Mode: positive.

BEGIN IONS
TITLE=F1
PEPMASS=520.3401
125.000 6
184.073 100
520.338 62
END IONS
A weak lead: LPC 18:2, C26H50NO7P, [M+H]+. A better scan would help confirm this. Estimated probability 0.55. tR 7.1 min.
Annotated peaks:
  184.073 = C5H15NO4P+
  520.338 = precursor

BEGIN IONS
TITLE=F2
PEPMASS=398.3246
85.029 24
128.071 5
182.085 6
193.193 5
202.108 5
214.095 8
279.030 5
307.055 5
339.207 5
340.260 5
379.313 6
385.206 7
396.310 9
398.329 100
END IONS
Small ions: 85.029 C4H5O2+. tR 7.3 min.

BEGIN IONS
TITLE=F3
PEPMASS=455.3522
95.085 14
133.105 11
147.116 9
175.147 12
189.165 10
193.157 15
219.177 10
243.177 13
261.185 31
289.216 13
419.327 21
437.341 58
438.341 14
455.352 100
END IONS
Likely formula C30H46O3 ([M+H]+, ion C30H47O3+). tR 7.0 min.

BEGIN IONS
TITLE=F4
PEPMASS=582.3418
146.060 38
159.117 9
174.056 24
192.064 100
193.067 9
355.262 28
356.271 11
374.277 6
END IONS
Likely formula C34H47NO7 ([M+H]+, ion C34H48NO7+). A better scan would help confirm this. Estimated probability 0.91. tR 7.0 min.
Possible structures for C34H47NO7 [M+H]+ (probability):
  CC(CCC(=O)O)C1CCC2C3C(O)CC4CC(OC(=O)CC5C(=O)Nc6ccccc65)CCC4(C)C3CC(O)C12C (in silico): 15%
  not listed: 85%
Annotated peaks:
  146.060 = C9H8NO+
  159.117 = C12H15+
  192.064 = C10H10NO3+
  355.262 = C24H35O2+

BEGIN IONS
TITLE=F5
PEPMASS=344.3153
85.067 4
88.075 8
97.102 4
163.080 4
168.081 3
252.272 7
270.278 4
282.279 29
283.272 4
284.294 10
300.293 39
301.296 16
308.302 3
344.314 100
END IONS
Ion formula probably C20H42NO3+. tR 7.3 min.

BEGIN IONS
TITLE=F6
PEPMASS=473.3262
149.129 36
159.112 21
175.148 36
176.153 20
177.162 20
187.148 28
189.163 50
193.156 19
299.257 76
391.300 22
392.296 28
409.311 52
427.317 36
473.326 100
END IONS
Composition C29H45O5+; not identified further. A better scan would help confirm this. tR 7.2 min.

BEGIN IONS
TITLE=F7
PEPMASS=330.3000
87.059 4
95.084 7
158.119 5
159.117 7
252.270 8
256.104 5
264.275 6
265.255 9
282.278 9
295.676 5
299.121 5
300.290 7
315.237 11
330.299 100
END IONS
Ion formula probably C19H40NO3+. tR 7.1 min.

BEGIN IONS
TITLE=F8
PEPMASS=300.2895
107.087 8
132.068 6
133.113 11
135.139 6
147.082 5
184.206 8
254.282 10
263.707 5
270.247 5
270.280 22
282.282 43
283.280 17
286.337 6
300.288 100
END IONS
Likely formula C18H37NO2 ([M+H]+, ion C18H38NO2+). tR 7.3 min.

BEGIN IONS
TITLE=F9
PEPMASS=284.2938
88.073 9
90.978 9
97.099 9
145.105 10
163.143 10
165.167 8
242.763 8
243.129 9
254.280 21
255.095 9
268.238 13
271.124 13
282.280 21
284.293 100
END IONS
Ion formula probably C18H38NO+. tR 7.1 min.

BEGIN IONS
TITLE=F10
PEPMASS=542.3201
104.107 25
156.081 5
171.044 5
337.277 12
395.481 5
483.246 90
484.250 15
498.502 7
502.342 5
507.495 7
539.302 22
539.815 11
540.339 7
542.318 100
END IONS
A weak lead: LPC 18:2, C26H50NO7P, [M+Na]+. Estimated probability 0.65. tR 7.2 min.
Annotated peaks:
  104.107 = C5H14NO+
  156.081 = C11H10N+
  483.246 = C23H41NaO7P+ (loss of C3H9N)
  542.318 = precursor

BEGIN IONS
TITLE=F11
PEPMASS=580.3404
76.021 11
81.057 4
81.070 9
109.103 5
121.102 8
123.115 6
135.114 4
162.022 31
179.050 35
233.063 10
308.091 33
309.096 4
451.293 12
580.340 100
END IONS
[M+H]+ of C30H49N3O6S; a weak lead is CC(C)=CCCC(C)=CCCC(C)=CCCC(C)=CCSCC(NC(=O)CCC(N)C(=O)O)C(=O)NCC(=O)O or something close to it. Estimated probability 0.61. tR 7.3 min.
Possible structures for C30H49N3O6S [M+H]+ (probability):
  CC(C)=CCCC(C)=CCCC(C)=CCCC(C)=CCSCC(NC(=O)CCC(N)C(=O)O)C(=O)NCC(=O)O: 61%
  CC(C)=CCCC(C)=CCCC(C)=CCCC(C)=CCNC(CCC(=O)NC(CS)C(=O)NCC(=O)O)C(=O)O: 9%
  not listed: 30%
Annotated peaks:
  76.021 = C2H6NS+
  81.070 = C6H9+
  179.050 = C8H9N3S+•
  233.063 = C13H13O2S+
  308.091 = C18H14NO4+
  451.293 = C28H39N2O3+
  580.340 = precursor

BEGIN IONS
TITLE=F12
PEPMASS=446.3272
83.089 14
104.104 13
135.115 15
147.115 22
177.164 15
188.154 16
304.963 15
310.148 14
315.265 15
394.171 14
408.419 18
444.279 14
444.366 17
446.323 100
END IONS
Ion formula probably C27H44NO4+. A better scan would help confirm this. Much of the strong signal is not assigned to this ion. tR 7.2 min.

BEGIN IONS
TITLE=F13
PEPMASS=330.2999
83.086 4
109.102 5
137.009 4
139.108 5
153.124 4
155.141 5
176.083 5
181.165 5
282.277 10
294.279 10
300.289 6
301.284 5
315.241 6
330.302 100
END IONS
Losses from the precursor: CH2O to 300.289, 2 H2O to 294.279. tR 7.1 min.

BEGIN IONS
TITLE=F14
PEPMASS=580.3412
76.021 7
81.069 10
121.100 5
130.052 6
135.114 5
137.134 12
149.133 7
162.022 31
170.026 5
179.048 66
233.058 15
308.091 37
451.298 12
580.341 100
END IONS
[M+H]+ of C30H49N3O6S; a weak lead is CC(C)=CCCC(C)=CCCC(C)=CCCC(C)=CCSCC(NC(=O)CCC(N)C(=O)O)C(=O)NCC(=O)O or something close to it. Likely class: Carboxylic acids and derivatives. Estimated probability 0.65. tR 7.3 min.
Possible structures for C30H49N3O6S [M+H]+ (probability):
  CC(C)=CCCC(C)=CCCC(C)=CCCC(C)=CCSCC(NC(=O)CCC(N)C(=O)O)C(=O)NCC(=O)O: 65%
  CC(C)=CCCC(C)=CCCC(C)=CCCC(C)=CCNC(CCC(=O)NC(CS)C(=O)NCC(=O)O)C(=O)O: 9%
  not listed: 26%
Annotated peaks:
  76.021 = C2H6NS+
  81.069 = C6H9+
  121.100 = C9H13+
  162.022 = C5H8NO3S+
  170.026 = C7H8NO2S+
  308.091 = C18H14NO4+
  451.298 = C25H43N2O3S+
  580.341 = precursor

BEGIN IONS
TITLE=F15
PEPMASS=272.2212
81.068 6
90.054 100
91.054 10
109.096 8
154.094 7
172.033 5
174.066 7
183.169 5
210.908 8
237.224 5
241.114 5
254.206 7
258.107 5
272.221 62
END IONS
Likely formula C15H29NO3 ([M+H]+, ion C15H30NO3+). A better scan would help confirm this. Estimated probability 0.78. tR 7.3 min.
Annotated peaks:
  90.054 = C3H8NO2+
  91.054 = C7H7+
  272.221 = precursor

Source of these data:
Sample origin: Mus musculus
MS platform: maXis
Study: CalTech murine model autism study
